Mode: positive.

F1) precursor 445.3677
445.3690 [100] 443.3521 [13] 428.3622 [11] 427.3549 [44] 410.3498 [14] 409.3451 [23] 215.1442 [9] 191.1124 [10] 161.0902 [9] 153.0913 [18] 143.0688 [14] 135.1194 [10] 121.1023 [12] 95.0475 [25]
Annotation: Ion formula probably C29H49O3+. A better scan would help confirm this. Observed at 8.1 min.

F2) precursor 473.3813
471.3627 [86] 457.3642 [9] 456.3774 [26] 455.3718 [88] [C27H51O5+ (H2O lost)] 453.3406 [8] 331.2817 [13] [C19H39O4+ (C8H14O2 lost)] 315.2742 [8] 314.2730 [13] 313.2722 [100] [C19H37O3+ (C8H16O3 lost)] 239.2340 [31] 217.1421 [73] [C11H21O4+] 125.0957 [19] [C8H13O+] 109.1024 [12] 95.0859 [9] [C7H11+]
Annotation: Ion formula probably C27H53O6+. Observed at 8.1 min.

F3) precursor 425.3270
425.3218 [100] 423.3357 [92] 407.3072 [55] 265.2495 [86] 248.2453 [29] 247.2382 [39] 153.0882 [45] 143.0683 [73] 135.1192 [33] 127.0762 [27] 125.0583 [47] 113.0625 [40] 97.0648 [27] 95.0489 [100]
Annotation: Ion formula probably C25H45O5+. Some main peaks are unassigned, so the spectrum may be mixed. Observed at 8.1 min.

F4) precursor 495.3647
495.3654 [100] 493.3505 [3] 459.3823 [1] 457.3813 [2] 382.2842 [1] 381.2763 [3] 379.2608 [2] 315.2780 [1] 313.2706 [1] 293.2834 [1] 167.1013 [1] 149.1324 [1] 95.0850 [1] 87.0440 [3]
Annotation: Composition C27H52NaO6+; not identified further. This ion alone may not settle the call. Observed at 8.1 min.

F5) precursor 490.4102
487.3318 [3] 457.3852 [3] 456.3745 [24] 455.3719 [100] [C27H51O5+ (H2O + NH3 lost)] 331.2837 [8] [C19H39O4+ (C8H17NO2 lost)] 314.2770 [8] 313.2737 [38] [C19H37O3+ (C8H19NO3 lost)] 240.2366 [3] 239.2347 [4] [C16H31O+] 218.1477 [4] 217.1427 [25] [C11H21O4+] 143.1051 [6] [C8H15O2+] 135.1170 [3] 125.0960 [6] [C8H13O+]
Annotation: Ion formula probably C27H56NO6+. Observed at 8.2 min.

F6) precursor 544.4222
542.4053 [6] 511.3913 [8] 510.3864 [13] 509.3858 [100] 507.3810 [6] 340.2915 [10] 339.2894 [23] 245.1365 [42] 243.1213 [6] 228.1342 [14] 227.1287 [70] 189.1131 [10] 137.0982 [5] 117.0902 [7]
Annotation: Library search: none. Candidate ion formulas, none certain: C30H58NO7+ (score 0.36, explains 76%). Precursor loses H2O + NH3 to 509.3858. Observed at 8.2 min.

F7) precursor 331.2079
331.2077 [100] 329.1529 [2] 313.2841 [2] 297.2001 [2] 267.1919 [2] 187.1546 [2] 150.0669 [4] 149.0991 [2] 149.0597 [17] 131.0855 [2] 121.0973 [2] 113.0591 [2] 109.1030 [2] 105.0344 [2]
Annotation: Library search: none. Formula: undetermined. Precursor loses CH2O2 + H2O to 267.1919. Fragments with one fitting formula: 131.0855 C10H11+. Observed at 8.3 min.

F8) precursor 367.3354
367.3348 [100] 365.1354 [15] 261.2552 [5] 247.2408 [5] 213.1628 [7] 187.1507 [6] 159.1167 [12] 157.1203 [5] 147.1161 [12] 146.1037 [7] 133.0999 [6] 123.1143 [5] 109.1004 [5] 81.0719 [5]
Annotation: Composition C27H43+; not identified further. Observed at 8.3 min.

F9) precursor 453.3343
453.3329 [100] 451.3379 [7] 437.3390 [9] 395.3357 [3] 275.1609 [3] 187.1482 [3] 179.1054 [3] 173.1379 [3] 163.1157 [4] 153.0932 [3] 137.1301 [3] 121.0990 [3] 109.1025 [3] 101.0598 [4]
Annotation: Ion formula probably C30H45O3+. A better scan would help confirm this. Observed at 8.3 min.

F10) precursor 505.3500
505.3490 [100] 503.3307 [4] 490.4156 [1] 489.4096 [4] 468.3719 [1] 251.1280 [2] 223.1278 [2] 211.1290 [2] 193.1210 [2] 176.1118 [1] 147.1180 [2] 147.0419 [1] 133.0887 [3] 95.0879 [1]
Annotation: Composition C28H50NaO6+; not identified further. This ion alone may not settle the call. Observed at 8.3 min.

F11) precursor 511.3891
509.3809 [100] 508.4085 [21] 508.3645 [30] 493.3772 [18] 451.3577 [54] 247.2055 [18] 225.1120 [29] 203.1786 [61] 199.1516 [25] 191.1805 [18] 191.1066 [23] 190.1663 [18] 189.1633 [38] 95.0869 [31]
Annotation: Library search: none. Formula: undetermined. Precursor loses H2O to 493.3772. Observed at 8.4 min.

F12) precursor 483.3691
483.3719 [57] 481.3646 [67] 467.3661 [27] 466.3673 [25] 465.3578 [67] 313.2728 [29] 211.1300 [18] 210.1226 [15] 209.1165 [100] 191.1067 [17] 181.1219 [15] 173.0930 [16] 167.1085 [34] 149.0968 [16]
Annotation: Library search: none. Formula: undetermined. Precursor loses H2O to 465.3578. Fragments with one fitting formula: 149.0968 C10H13O+. Observed at 8.4 min.

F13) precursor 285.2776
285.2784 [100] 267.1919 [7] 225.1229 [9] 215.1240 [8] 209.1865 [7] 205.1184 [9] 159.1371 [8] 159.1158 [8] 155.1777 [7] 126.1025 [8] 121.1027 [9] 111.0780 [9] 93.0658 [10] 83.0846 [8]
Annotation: Ion formula probably C18H37O2+. A better scan would help confirm this. Observed at 8.5 min.

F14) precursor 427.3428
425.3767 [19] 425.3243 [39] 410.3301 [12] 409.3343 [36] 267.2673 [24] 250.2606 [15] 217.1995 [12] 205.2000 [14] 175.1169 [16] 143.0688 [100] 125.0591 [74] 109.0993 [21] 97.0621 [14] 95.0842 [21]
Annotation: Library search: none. Candidate ion formulas, none certain: C25H47O5+ (score 0.88, explains 45%). If right, neutral C25H46O5, [M+H]+. If C25H47O5+: peaks explained: 267.2673 C18H35O+, 143.0688 C7H11O3+, 125.0591 C7H9O2+, 95.0842 C7H11+. Observed at 8.6 min.

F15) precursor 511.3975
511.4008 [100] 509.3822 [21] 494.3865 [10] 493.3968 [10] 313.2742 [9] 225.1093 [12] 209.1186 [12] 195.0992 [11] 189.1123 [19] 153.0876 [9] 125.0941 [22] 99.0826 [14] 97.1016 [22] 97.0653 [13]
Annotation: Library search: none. Formula: undetermined. Fragments with one fitting formula: 97.1016 C7H13+, 97.0653 C6H9O+. Observed at 8.6 min.

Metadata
Source given for the study: Homo sapiens
Acquired on: maXis
Preparation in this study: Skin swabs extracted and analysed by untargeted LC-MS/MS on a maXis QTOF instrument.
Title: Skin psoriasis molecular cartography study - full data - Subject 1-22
Keywords: Skin, Psoriasis
